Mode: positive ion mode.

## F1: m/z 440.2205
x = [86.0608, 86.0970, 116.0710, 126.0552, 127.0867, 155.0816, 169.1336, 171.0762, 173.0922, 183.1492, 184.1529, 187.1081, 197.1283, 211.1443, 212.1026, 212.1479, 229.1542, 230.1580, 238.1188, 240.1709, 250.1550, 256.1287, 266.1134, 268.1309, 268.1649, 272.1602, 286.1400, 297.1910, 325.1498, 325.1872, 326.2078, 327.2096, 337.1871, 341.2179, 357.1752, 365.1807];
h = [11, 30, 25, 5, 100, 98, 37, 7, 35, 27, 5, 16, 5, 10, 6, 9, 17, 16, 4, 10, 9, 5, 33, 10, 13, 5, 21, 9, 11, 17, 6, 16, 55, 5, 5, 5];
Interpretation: Small ions: 173.0922 C7H13N2O3+, 171.0762 C7H11N2O3+, 127.0867 C6H11N2O+, 126.0552 C6H8NO2+, 116.0710 C5H10NO2+, 86.0970 C5H12N+, 86.0608 C4H8NO+. Possible markers: 86.0970 (leucine or isoleucine immonium). Candidate ion formulas, none certain: C21H34N3O5S+ 0.11. RT 26 s.

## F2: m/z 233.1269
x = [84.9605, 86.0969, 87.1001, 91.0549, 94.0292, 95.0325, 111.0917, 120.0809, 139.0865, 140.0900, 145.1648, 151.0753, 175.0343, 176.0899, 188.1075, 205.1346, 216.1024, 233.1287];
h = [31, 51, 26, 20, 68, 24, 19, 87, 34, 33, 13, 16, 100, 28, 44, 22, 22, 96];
ann = ["", "C5H12N+", "", "C7H7+", "C5H4NO+", "", "C6H11N2+", "C8H10N+", "C7H11N2O+", "", "", "C9H11O2+", "", "", "C12H14NO+", "C12H17N2O+", "C13H14NO2+", "C13H17N2O2+ precursor"]
Interpretation: Tentative composition C13H17N2O2+. May be an in-source fragment. Estimated probability 0.88. RT 37 s.

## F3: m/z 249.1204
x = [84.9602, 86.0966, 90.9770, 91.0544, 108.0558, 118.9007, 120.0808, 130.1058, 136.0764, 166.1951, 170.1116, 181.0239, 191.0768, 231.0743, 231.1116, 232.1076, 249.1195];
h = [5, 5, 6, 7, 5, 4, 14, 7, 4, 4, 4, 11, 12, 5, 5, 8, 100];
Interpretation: The ion is C11H18N2NaO3+. Another ion of the same compound would help confirm this. RT 37 s.

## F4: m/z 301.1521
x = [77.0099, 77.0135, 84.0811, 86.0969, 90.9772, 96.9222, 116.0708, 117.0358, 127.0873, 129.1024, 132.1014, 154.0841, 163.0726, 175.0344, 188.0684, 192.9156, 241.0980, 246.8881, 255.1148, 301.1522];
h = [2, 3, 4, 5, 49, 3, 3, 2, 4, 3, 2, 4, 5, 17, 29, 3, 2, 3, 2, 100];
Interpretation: Small ions: 129.1024 C6H13N2O+, 127.0873 C6H11N2O+, 116.0708 C5H10NO2+, 86.0969 C5H12N+, 84.0811 C5H10N+. RT 37 s.

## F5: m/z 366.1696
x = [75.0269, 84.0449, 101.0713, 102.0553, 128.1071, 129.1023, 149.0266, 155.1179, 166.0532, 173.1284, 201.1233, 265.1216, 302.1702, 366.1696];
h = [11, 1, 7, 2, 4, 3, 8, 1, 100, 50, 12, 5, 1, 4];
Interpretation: Small ions: 101.0713 C4H9N2O+. Candidate ion formulas, none certain: C14H28N3O6S+ 0.35. RT 53 s.

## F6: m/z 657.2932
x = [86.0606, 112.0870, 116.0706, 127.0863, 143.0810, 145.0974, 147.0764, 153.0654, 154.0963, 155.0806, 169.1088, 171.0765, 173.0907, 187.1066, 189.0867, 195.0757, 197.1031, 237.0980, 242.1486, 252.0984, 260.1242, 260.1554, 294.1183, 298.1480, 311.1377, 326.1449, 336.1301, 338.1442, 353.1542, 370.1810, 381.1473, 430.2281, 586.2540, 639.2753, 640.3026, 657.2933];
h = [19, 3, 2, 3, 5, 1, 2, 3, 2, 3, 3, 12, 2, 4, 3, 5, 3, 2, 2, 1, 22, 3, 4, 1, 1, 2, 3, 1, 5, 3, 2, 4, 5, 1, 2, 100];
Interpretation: Tentative composition C27H42N7O12+. The selected precursor is its M+1 isotope peak. Estimated probability 0.67. RT 58 s.

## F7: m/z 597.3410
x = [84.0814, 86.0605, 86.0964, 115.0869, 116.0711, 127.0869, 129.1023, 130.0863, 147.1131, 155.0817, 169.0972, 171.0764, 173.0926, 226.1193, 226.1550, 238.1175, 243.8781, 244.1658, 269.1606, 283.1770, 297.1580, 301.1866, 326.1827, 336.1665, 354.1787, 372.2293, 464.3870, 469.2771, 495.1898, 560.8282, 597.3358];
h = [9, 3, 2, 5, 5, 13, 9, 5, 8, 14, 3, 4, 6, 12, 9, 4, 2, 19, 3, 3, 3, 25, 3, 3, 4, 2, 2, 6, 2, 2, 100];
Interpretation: Small ions: 171.0764 C7H11N2O3+, 155.0817 C7H11N2O2+, 127.0869 C6H11N2O+, 116.0711 C5H10NO2+, 115.0869 C5H11N2O+, 86.0964 C5H12N+, 86.0605 C4H8NO+, 84.0814 C5H10N+. Possible markers: 84.0814 (lysine or pipecolate immonium). RT 59 s.

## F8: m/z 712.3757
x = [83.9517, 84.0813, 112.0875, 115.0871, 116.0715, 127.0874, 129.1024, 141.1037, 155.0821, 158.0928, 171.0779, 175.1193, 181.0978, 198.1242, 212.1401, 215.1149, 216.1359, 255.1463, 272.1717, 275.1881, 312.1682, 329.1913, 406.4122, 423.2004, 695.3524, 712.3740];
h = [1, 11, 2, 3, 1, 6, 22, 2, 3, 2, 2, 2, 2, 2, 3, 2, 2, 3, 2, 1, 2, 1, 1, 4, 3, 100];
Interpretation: Small ions: 129.1024 C6H13N2O+, 127.0874 C6H11N2O+, 116.0715 C5H10NO2+, 115.0871 C5H11N2O+, 84.0813 C5H10N+. Possible markers: 84.0813 (lysine or pipecolate immonium). Candidate ion formulas, none certain: C33H54N5O12+ 0.23. RT 62 s.

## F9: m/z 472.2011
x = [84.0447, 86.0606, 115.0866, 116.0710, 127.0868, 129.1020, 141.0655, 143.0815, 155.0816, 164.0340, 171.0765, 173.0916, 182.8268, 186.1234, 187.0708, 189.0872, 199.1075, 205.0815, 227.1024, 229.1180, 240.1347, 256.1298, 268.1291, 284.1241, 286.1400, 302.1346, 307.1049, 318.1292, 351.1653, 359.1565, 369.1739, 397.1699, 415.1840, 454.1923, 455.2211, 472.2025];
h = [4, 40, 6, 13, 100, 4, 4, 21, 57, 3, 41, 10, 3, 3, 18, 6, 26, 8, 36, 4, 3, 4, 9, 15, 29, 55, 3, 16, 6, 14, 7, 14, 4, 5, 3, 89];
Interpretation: Losses from the precursor: C2H5NO2 to 397.1699. Small ions: 173.0916 C7H13N2O3+, 171.0765 C7H11N2O3+, 143.0815 C6H11N2O2+, 127.0868 C6H11N2O+, 116.0710 C5H10NO2+, 115.0866 C5H11N2O+, 86.0606 C4H8NO+. Candidate ion formulas, none certain: C23H30N5O4S+ 0.15. RT 68 s.

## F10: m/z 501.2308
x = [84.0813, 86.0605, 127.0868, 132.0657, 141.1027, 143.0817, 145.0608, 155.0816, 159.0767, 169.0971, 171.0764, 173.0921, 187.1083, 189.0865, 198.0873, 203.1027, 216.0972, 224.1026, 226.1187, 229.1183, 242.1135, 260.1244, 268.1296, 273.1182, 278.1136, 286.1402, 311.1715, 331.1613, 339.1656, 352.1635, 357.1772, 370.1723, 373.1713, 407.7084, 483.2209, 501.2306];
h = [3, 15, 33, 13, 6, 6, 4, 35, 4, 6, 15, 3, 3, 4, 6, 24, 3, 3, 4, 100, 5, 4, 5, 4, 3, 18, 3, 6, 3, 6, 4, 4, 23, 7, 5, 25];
ann = ["", "C4H8NO+", "C6H11N2O+", "C5H10NO3+", "C7H13N2O+", "C6H11N2O2+", "", "C7H11N2O2+", "C6H11N2O3+", "C8H13N2O2+", "C7H11N2O3+", "", "", "", "C8H12N3O3+", "C8H15N2O4+", "", "", "C10H16N3O3+", "C10H17N2O4+", "C10H16N3O4+", "C10H18N3O5+", "C12H18N3O4+", "", "", "C12H20N3O5+", "", "C13H23N4O6+", "", "", "C15H25N4O6+", "C15H24N5O6+", "C15H25N4O7+", "", "C20H31N6O8+", "C20H33N6O9+ precursor"]
Interpretation: Tentative composition C20H33N6O9+. Another ion of the same compound would help confirm this. Estimated probability 0.82. RT 69 s.

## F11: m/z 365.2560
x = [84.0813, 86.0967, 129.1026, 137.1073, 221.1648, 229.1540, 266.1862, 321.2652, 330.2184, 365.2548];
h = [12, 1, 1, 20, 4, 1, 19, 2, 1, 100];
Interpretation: Losses from the precursor: CO2 to 321.2652. Small ions: 137.1073 C8H13N2+, 84.0813 C5H10N+. Possible markers: 84.0813 (lysine or pipecolate immonium). Candidate ion formulas, none certain: C19H33N4O3+ 0.10. RT 75 s.

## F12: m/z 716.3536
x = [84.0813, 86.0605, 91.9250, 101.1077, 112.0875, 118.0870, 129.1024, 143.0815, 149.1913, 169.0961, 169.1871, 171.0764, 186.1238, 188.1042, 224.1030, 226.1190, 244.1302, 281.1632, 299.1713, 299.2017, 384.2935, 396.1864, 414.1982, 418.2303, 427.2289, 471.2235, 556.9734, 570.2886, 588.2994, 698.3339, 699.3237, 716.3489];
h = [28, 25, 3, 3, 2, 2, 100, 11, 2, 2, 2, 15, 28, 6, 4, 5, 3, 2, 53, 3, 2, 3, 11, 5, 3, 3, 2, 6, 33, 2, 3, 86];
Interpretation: Small ions: 171.0764 C7H11N2O3+, 143.0815 C6H11N2O2+, 129.1024 C6H13N2O+, 86.0605 C4H8NO+, 84.0813 C5H10N+. Possible markers: 84.0813 (lysine or pipecolate immonium). Candidate ion formulas, none certain: C40H50N3O9+ 0.12. RT 75 s.

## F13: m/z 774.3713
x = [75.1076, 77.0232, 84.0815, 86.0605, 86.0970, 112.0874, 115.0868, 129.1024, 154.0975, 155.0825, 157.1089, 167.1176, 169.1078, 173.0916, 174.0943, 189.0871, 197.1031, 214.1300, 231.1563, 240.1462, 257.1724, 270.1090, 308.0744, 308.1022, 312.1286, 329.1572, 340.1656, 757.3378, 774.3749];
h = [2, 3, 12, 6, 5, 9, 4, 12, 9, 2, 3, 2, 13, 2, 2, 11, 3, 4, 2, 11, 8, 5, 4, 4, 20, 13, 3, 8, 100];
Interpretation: Small ions: 173.0916 C7H13N2O3+, 169.1078 C7H13N4O+, 129.1024 C6H13N2O+, 115.0868 C5H11N2O+, 86.0970 C5H12N+, 86.0605 C4H8NO+, 84.0815 C5H10N+, 77.0232 C2H5O3+. Possible markers: 86.0970 (leucine or isoleucine immonium), 84.0815 (lysine or pipecolate immonium). RT 76 s.

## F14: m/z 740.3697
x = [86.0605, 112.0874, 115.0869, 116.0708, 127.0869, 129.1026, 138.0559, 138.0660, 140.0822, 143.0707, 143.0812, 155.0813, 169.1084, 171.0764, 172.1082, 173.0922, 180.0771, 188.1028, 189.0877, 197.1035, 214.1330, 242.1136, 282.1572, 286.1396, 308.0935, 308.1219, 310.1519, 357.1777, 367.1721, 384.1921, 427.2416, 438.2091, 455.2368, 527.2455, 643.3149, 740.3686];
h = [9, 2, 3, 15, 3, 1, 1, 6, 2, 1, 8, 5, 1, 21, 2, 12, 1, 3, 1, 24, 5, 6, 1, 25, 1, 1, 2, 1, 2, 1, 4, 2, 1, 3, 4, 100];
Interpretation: Small ions: 173.0922 C7H13N2O3+, 171.0764 C7H11N2O3+, 143.0812 C6H11N2O2+, 143.0707 C7H11O3+, 138.0660 C6H8N3O+, 127.0869 C6H11N2O+, 116.0708 C5H10NO2+, 115.0869 C5H11N2O+, 86.0605 C4H8NO+. RT 81 s.

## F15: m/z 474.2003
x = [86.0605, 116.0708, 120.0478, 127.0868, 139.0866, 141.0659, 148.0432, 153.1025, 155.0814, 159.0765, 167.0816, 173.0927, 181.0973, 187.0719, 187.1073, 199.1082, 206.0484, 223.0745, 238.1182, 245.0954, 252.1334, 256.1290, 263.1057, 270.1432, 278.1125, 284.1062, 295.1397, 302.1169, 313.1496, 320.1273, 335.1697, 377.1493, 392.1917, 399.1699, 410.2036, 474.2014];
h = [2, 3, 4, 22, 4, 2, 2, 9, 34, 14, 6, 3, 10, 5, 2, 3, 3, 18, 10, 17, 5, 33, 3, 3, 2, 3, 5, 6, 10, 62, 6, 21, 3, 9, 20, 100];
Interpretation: Losses from the precursor: C2H5NO2 to 399.1699. Small ions: 159.0765 C6H11N2O3+, 153.1025 C8H13N2O+, 127.0868 C6H11N2O+. RT 81 s.

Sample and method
Organism or sample type: Alteromonas
Instrument: Q Exactive
Run details: extract: PPL SPE, acidified to pH 2; method: native ESI with post-column iron addition; medium: iron-free medium; genotype: wild type
Title: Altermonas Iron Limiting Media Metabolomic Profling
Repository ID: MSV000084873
